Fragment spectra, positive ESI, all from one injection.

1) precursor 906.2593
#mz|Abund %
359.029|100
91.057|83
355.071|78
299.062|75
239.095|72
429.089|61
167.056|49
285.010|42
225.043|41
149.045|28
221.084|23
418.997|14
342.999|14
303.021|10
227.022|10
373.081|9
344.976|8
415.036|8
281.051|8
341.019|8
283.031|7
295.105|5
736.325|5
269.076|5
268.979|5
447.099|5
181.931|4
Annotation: Reads as siloxane background ion. (p = 0.95). RT = 778 s

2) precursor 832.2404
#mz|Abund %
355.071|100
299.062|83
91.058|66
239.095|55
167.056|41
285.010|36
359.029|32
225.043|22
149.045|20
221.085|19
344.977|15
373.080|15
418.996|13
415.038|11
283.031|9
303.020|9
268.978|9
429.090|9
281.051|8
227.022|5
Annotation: Reads as siloxane background ion. (p = 0.95). RT = 766 s

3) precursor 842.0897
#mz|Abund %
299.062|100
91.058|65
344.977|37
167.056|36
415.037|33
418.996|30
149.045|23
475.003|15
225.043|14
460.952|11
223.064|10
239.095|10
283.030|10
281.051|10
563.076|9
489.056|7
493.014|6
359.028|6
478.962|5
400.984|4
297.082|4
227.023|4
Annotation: Reads as siloxane background ion. (p = 0.95). RT = 735 s

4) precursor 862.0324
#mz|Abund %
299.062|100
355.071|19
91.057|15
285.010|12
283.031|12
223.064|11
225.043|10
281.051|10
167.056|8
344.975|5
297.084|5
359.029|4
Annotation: Reads as siloxane background ion. (p = 0.95). RT = 732 s

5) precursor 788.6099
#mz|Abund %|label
173.154|100|C10H21O2+
115.112|44|C7H15O+
117.091|37|C6H13O2+
231.196|10|C13H27O3+
91.057|6|
101.096|6|C6H13O+
175.133|5|C9H19O3+
Annotation: C40H86NO13+; most likely C40H82O13 as [M+NH4]+. No structure assigned. Class: Organooxygen compounds. (p = 0.87). RT = 683 s.
Ranked candidates for C40H82O13 [M+NH4]+: CCCCOCC(C)OCC(C)OCC(C)OCC(C)OCC(C)OCC(C)OCC(C)OCC(C)OCC(C)OCC(C)OCC(C)OCC(C)O (49%); CCCCOC(C)COC(C)COC(C)COC(C)COC(C)COC(C)COC(C)COC(C)COC(C)COC(C)COC(C)COC(C)CO (15%); not listed (36%)

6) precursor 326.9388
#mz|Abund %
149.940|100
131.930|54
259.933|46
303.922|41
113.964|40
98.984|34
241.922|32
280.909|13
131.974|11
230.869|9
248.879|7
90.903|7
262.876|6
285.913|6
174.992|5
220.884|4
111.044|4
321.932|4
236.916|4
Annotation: Reads as inorganic or metal-containing ion. (p = 0.80). RT = 793 s

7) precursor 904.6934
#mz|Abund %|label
173.154|100|C10H21O2+
115.112|40|C7H15O+
117.091|37|C6H13O2+
231.196|11|C13H27O3+
101.096|7|C6H13O+
175.134|4|C9H19O3+
Annotation: Tentative composition C46H98NO15+. Class: Organooxygen compounds. (p = 0.66). RT = 707 s.
Ranked candidates for C46H94O15 [M+NH4]+: CCCCOCC(C)OCC(C)OCC(C)OCC(C)OCC(C)OCC(C)OCC(C)OCC(C)OCC(C)OCC(C)OCC(C)OCC(C)OCC(C)OCC(C)O (43%); CCCCOC(C)COC(C)COC(C)COC(C)COC(C)COC(C)COC(C)COC(C)COC(C)COC(C)COC(C)COC(C)COC(C)COC(C)CO (9%); not listed (48%)

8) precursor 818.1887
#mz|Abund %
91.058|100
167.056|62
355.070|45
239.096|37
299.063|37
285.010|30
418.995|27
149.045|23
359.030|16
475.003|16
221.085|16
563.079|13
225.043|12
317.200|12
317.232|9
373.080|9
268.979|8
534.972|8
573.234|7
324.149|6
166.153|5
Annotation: Reads as siloxane background ion. (p = 0.95). RT = 779 s

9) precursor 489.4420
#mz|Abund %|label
210.186|100|C13H24NO+
227.212|16|C13H27N2O+
81.070|12|C6H9+
95.086|9|C7H11+
109.101|7|C8H13+
472.421|6|
107.086|5|C8H11+
442.957|5|
119.085|5|C9H11+
395.096|5|
167.877|4|
Annotation: C31H57N2O2+; most likely C31H56N2O2 as [M+H]+. No structure assigned. (p = 0.70). RT = 695 s

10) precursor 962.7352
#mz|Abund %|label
173.154|100|C10H21O2+
115.112|55|C7H15O+
117.091|40|C6H13O2+
317.219|13|
115.075|10|C6H11O2+
317.182|10|
175.133|8|C9H19O3+
231.195|7|C13H27O3+
101.096|7|C6H13O+
460.880|7|
814.157|6|
389.898|6|
397.690|6|
191.190|6|
91.111|5|
Annotation: Tentative composition C49H104NO16+. (p = 0.50). RT = 723 s.
Ranked candidates for C49H100O16 [M+NH4]+: CCCCOCC(C)OCC(C)OCC(C)OCC(C)OCC(C)OCC(C)OCC(C)OCC(C)OCC(C)OCC(C)OCC(C)OCC(C)OCC(C)OCC(C)OCC(C)O (in silico) (13%); not listed (87%)

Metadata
Source given for the study: environmental samples
Instrument: Q Exactive
Study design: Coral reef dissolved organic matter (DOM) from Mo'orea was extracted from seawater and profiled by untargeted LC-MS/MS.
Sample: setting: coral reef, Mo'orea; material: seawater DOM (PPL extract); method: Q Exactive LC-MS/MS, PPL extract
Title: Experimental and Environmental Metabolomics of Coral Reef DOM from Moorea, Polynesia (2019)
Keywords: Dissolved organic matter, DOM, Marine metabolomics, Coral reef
